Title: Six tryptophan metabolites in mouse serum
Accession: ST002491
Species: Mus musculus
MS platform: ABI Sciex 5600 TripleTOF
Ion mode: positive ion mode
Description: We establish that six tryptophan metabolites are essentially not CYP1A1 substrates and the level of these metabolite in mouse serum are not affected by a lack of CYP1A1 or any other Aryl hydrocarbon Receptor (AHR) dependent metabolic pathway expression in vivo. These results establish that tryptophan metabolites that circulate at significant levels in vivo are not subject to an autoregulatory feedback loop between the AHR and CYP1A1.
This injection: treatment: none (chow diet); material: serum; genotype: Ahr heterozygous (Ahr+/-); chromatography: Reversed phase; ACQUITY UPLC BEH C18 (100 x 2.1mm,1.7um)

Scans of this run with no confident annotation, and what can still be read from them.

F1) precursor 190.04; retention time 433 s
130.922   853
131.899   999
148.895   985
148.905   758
Reads as inorganic or metal-containing ion. This scan alone may not settle the call. (p = 0.78)

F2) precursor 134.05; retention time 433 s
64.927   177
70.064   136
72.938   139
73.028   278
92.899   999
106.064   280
Reads as inorganic or metal-containing ion. (p = 0.80)

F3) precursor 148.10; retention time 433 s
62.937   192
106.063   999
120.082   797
Reads as inorganic or metal-containing ion. This scan alone may not settle the call. (p = 0.78)
